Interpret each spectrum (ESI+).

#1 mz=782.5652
>50%: [184.051]
15-50%: [146.953	599.500 [C39H67O4+]	782.562 [C44H81NO8P+ (precursor)]]
4-15%: [46.960	86.059	128.869	134.978	140.035	149.107	164.968	170.938	183.927	185.053	231.092	246.107	258.178	337.248	337.294	366.350	370.976	449.310	465.229	521.778	522.846	526.320	550.797	586.128	630.033	661.258	667.637	695.736	712.999	714.438	719.025	721.453]
Best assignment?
Tentative composition C44H81NO8P+. A better scan would help confirm this. Confidence 0.50. Retention 316 s.

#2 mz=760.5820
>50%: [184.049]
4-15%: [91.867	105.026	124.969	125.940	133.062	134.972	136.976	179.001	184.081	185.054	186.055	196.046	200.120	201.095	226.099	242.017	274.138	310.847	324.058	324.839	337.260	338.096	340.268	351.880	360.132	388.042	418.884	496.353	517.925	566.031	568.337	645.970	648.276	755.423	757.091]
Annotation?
Tentative composition C42H83NO8P+. A better scan would help confirm this. Confidence 0.78. Retention 282 s.

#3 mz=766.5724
>50%: [184.050]
15-50%: [596.161]
4-15%: [146.951	159.072	183.127	186.052	187.035 [C4H12O6P+]	203.161	205.172	246.160	301.103	317.929	325.144 [C20H21O4+]	355.113	359.016	394.815	418.758	423.515	427.916	449.247	465.221	482.343 [C27H49NO4P+]	490.357	494.985	496.783	549.361	551.796	577.521 [C37H69O4+]	583.493	590.439	592.372	608.314	633.280	707.483	709.542 [C41H76NO6P+•]	748.963]
What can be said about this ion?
A weak lead: PC 36:3, C44H82NO8P, [M+H-H2O]+. Confidence 0.58. Retention 315 s.

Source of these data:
MS platform: maXis
Run type: blank
Method: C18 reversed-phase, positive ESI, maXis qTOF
Study: Cross Sectional CF Sputum Samples
